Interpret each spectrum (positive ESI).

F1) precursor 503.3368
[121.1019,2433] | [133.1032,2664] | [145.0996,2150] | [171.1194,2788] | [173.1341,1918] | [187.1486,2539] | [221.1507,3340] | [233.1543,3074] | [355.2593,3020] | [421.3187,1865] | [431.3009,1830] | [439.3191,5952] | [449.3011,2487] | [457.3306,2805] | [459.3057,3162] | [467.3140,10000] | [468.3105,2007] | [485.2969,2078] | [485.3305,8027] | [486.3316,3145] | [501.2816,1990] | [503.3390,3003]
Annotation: Neutral losses: 2 H2O to 467.3140, CH2O2 to 457.3306, CH2O2 + H2O to 439.3191. Assigned ions: 485.3305 C30H45O5+, 467.3140 C30H43O4+. The ion is C30H47O6+. Retention 5.7 min.

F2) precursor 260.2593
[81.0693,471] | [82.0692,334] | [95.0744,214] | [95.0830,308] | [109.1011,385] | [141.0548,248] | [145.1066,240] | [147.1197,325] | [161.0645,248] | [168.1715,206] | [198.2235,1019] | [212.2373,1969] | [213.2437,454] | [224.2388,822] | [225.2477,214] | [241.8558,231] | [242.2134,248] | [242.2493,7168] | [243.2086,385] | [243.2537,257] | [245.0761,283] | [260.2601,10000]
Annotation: Neutral losses: H2O to 242.2493, 2 H2O to 224.2388. The ion is C15H34NO2+. This scan alone may not settle the call. Retention 5.7 min.

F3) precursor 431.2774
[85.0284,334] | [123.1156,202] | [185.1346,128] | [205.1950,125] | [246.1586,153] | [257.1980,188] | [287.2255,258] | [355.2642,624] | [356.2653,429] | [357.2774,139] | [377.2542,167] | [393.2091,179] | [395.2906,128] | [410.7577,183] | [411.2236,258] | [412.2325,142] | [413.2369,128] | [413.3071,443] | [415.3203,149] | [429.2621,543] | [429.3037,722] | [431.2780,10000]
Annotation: Neutral losses: C2H2O3 to 357.2774. Best ion formula, uncertain: C24H40NaO5+. This scan alone may not settle the call. Retention 5.7 min.

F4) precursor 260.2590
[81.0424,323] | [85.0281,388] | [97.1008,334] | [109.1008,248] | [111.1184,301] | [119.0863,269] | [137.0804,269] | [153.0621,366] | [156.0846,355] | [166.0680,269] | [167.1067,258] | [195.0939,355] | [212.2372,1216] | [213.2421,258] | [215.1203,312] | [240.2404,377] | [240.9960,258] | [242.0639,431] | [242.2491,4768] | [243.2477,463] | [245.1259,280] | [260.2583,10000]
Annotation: Neutral losses: H2O to 242.2491. Fragments: 242.2491 C15H32NO+, 212.2372 C14H30N+. Likely formula C15H33NO2 ([M+H]+, ion C15H34NO2+). Retention 5.7 min.

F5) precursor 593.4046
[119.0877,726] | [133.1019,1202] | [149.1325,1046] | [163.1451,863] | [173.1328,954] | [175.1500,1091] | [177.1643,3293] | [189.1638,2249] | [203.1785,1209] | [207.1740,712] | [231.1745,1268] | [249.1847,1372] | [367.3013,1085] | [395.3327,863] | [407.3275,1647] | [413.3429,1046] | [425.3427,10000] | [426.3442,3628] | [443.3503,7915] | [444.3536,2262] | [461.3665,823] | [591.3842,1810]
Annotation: Neutral losses: C6H12O6 to 413.3429. Likely formula C34H56O8 ([M+H]+, ion C34H57O8+). Retention 5.7 min.

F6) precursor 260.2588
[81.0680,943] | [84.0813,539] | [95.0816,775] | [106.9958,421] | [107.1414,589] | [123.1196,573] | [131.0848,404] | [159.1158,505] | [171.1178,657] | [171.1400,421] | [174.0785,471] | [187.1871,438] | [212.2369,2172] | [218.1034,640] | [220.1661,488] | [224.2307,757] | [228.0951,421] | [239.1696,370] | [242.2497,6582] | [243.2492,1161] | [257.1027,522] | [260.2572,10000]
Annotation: Neutral losses: H2O to 242.2497. Peaks explained: 242.2497 C15H32NO+, 212.2369 C14H30N+. Likely formula C15H33NO2 ([M+H]+, ion C15H34NO2+). Retention 5.7 min.

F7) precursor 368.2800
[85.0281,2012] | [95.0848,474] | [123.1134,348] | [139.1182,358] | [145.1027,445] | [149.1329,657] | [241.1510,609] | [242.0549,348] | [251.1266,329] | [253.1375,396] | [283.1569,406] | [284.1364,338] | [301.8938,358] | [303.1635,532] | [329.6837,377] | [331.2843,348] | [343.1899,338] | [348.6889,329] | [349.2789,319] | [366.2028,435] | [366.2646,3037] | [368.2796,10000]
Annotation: Assigned ions: 149.1329 C11H17+, 95.0848 C7H11+, 85.0281 C4H5O2+. The ion is C21H38NO4+. Retention 5.8 min.

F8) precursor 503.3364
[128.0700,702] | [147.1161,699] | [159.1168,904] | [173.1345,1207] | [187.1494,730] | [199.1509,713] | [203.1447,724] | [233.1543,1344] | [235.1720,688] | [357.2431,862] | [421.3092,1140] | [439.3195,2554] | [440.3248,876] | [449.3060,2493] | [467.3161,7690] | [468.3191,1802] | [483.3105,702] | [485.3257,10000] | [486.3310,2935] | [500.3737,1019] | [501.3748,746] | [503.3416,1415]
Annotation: Neutral losses: H2O to 485.3257, 2 H2O to 467.3161, 3 H2O to 449.3060, CH2O2 + H2O to 439.3195. Main product ions: 485.3257 C30H45O5+, 467.3161 C30H43O4+, 449.3060 C30H41O3+, 439.3195 C29H43O3+, 421.3092 C29H41O2+, 233.1543 C15H21O2+. Likely formula C30H46O6 ([M+H]+, ion C30H47O6+). Retention 5.8 min.

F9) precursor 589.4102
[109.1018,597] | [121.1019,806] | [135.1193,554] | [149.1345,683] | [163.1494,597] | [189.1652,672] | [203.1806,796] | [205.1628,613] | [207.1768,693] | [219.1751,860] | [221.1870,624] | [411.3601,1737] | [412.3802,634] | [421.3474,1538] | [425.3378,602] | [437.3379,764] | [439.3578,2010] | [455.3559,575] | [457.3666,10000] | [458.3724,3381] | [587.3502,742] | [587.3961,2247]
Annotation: Neutral losses: C5H8O4 to 457.3666. Likely formula C35H56O7 ([M+H]+, ion C35H57O7+). This scan alone may not settle the call. Retention 5.8 min.

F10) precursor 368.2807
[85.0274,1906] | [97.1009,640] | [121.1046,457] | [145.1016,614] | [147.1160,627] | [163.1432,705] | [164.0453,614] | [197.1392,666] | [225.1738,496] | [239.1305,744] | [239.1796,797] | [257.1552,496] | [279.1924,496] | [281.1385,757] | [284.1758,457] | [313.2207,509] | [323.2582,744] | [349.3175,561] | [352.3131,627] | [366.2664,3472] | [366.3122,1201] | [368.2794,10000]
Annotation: Neutral losses: CH3NO to 323.2582. Main product ions: 323.2582 C20H35O3+, 239.1796 C18H23+, 85.0274 C4H5O2+. Best ion formula, uncertain: C21H38NO4+. Retention 5.8 min.

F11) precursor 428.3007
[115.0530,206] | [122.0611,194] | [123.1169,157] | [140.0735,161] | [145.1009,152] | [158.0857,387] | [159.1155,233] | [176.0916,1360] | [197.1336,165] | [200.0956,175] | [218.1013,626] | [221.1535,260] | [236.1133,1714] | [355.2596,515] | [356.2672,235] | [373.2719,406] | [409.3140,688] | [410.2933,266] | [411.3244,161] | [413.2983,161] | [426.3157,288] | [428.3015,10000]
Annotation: Assigned ions: 236.1133 C9H18NO6+, 176.0916 C7H14NO4+. Best ion formula, uncertain: C23H42NO6+. Retention 5.8 min.

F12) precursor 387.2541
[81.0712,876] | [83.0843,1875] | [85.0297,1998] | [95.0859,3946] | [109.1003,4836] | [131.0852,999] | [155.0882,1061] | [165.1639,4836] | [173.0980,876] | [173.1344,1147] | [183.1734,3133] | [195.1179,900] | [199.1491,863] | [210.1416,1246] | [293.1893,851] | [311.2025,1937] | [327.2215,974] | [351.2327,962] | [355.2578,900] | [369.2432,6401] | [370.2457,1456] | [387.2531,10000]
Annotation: Neutral losses: H2O to 369.2432, 2 H2O to 351.2327. Assigned ions: 369.2432 C24H33O3+, 165.1639 C12H21+, 109.1003 C8H13+, 95.0859 C7H11+. Best ion formula, uncertain: C24H35O4+. Retention 5.8 min.
Structure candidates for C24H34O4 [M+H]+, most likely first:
  12alpha-hydroxy-3-oxochola-4,6-dien-24-oate, CC(CCC(=O)O)C1CCC2C3C=CC4=CC(=O)CCC4(C)C3CC(O)C12C (13%)
  none of these (87%)

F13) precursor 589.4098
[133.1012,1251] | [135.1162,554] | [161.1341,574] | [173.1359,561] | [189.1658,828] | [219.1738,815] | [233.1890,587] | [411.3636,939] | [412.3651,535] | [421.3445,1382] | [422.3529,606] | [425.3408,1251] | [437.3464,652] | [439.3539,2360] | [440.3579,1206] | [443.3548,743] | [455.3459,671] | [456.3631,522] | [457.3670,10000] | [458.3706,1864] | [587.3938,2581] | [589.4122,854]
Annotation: Neutral losses: C5H8O4 to 457.3670. Likely formula C35H56O7 ([M+H]+, ion C35H57O7+). This scan alone may not settle the call. Retention 5.8 min.

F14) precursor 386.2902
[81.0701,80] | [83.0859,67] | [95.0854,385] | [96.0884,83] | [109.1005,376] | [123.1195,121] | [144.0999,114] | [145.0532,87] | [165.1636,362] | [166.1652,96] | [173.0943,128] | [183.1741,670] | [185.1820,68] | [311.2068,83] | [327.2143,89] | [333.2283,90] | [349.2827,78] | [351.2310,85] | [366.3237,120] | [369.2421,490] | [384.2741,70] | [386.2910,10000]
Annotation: Best ion formula, uncertain: C21H40NO5+. This scan alone may not settle the call. Retention 5.8 min.
Structure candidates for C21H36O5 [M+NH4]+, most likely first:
  Carboprost, CCCCCC(C)(O)C=CC1C(O)CC(O)C1CC=CCCCC(=O)O (18%)
  none of these (82%)

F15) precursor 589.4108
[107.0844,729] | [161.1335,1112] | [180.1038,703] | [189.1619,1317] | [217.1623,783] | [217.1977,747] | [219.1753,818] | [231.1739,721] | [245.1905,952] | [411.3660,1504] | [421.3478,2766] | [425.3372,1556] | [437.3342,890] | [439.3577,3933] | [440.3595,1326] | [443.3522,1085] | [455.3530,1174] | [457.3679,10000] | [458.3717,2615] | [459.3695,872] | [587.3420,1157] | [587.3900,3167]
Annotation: Neutral losses: C5H8O4 to 457.3679, C6H10O4 to 443.3522. Likely formula C35H56O7 ([M+H]+, ion C35H57O7+). This scan alone may not settle the call. Retention 5.8 min.

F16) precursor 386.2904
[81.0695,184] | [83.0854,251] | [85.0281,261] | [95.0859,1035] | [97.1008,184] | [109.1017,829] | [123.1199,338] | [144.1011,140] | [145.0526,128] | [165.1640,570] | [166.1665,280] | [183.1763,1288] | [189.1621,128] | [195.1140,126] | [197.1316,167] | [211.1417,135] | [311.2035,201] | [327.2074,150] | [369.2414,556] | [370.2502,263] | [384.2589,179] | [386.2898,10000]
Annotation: Best ion formula, uncertain: C21H40NO5+. This scan alone may not settle the call. Retention 5.8 min.
Structure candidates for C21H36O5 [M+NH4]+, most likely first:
  Carboprost, CCCCCC(C)(O)C=CC1C(O)CC(O)C1CC=CCCCC(=O)O (18%)
  none of these (82%)

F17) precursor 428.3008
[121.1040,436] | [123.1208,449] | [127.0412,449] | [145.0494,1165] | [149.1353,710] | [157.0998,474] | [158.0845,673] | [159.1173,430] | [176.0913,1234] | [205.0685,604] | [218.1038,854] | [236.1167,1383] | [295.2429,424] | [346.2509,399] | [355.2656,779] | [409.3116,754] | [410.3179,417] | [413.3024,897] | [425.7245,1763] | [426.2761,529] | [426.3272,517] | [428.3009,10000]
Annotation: By mass alone: 159.1173 C12H15+. Retention 5.8 min.

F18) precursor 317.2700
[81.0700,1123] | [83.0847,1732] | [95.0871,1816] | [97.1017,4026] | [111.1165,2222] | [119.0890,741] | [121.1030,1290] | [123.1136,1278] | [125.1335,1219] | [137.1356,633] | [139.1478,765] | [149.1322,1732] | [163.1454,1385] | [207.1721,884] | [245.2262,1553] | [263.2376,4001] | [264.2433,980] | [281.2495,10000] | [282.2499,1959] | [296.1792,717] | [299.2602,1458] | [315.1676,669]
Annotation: Neutral losses: H2O to 299.2602, 2 H2O to 281.2495, 3 H2O to 263.2376. Assigned ions: 281.2495 C18H33O2+, 263.2376 C18H31O+, 97.1017 C7H13+. Tentatively 10,12-dihydroxyoctadecanoic acid, CCCCCCC(O)CC(O)CCCCCCCCC(=O)O or a related isomer (C18H36O4, [M+H]+). Class: Fatty Acyls. Retention 5.8 min.
Structure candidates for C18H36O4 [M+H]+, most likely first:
  9,10-Dihydroxystearic acid, CCCCCCCCC(O)C(O)CCCCCCCC(=O)O (11%)
  10,13-dihydroxyoctadecanoic acid, CCCCCC(O)CCC(O)CCCCCCCCC(=O)O (8%)
  8,11-dihydroxyoctadecanoic acid, CCCCCCCC(O)CCC(O)CCCCCCC(=O)O (6%)
  10,12-dihydroxyoctadecanoic acid, CCCCCCC(O)CC(O)CCCCCCCCC(=O)O (6%)
  9,12-dihydroxy stearic acid, CCCCCCC(O)CCC(O)CCCCCCCC(=O)O (5%)
  none of these (64%)

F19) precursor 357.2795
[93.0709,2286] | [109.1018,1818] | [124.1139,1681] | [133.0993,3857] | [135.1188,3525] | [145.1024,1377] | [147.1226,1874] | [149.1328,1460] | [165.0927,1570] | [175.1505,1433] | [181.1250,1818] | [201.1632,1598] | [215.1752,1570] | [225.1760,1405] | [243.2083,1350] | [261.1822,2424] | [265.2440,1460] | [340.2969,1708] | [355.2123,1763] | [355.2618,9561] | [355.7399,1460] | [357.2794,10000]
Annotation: Fragments: 201.1632 C15H21+, 149.1328 C11H17+, 145.1024 C11H13+, 109.1018 C8H13+, 93.0709 C7H9+. Best ion formula, uncertain: C24H37O2+. Retention 5.8 min.

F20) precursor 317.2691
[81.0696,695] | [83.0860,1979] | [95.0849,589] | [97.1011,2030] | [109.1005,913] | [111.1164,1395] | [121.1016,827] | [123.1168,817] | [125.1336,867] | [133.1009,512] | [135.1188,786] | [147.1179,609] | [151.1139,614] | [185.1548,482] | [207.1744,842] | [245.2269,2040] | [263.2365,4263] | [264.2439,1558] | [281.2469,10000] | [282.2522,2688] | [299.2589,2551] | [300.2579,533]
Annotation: Neutral losses: H2O to 299.2589, 2 H2O to 281.2469, 3 H2O to 263.2365. Tentatively 10,12-dihydroxyoctadecanoic acid, CCCCCCC(O)CC(O)CCCCCCCCC(=O)O or a related isomer (C18H36O4, [M+H]+). Class: Fatty Acyls. Retention 5.9 min.
Structure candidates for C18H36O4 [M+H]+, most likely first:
  9,10-Dihydroxystearic acid, CCCCCCCCC(O)C(O)CCCCCCCC(=O)O (11%)
  10,13-dihydroxyoctadecanoic acid, CCCCCC(O)CCC(O)CCCCCCCCC(=O)O (8%)
  8,11-dihydroxyoctadecanoic acid, CCCCCCCC(O)CCC(O)CCCCCCC(=O)O (6%)
  10,12-dihydroxyoctadecanoic acid, CCCCCCC(O)CC(O)CCCCCCCCC(=O)O (6%)
  9,12-dihydroxy stearic acid, CCCCCCC(O)CCC(O)CCCCCCCC(=O)O (5%)
  none of these (64%)

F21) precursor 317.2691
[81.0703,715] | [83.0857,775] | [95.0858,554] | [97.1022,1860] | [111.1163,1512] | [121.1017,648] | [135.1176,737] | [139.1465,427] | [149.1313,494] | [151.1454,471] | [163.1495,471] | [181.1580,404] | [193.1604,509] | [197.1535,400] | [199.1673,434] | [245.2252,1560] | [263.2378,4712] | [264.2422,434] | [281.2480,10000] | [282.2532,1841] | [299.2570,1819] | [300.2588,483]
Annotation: Neutral losses: 2 H2O to 281.2480, 3 H2O to 263.2378. Main product ions: 281.2480 C18H33O2+, 263.2378 C18H31O+, 97.1022 C7H13+. Tentatively 10,12-dihydroxyoctadecanoic acid, CCCCCCC(O)CC(O)CCCCCCCCC(=O)O or a related isomer (C18H36O4, [M+H]+). Class: Fatty Acyls. Retention 5.9 min.
Structure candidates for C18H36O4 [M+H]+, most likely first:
  9,10-Dihydroxystearic acid, CCCCCCCCC(O)C(O)CCCCCCCC(=O)O (11%)
  10,13-dihydroxyoctadecanoic acid, CCCCCC(O)CCC(O)CCCCCCCCC(=O)O (8%)
  8,11-dihydroxyoctadecanoic acid, CCCCCCCC(O)CCC(O)CCCCCCC(=O)O (6%)
  10,12-dihydroxyoctadecanoic acid, CCCCCCC(O)CC(O)CCCCCCCCC(=O)O (6%)
  9,12-dihydroxy stearic acid, CCCCCCC(O)CCC(O)CCCCCCCC(=O)O (5%)
  none of these (64%)

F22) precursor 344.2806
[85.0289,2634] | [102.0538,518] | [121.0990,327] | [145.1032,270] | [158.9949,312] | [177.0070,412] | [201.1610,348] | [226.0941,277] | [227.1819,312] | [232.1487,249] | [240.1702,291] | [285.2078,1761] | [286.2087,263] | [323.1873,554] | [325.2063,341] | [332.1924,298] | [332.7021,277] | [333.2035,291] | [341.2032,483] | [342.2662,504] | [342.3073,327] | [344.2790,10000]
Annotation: Neutral losses: C3H9N to 285.2078. Best ion formula, uncertain: C19H38NO4+. Retention 5.9 min.

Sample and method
Sample origin: Mus musculus
Instrument: maXis
Preparation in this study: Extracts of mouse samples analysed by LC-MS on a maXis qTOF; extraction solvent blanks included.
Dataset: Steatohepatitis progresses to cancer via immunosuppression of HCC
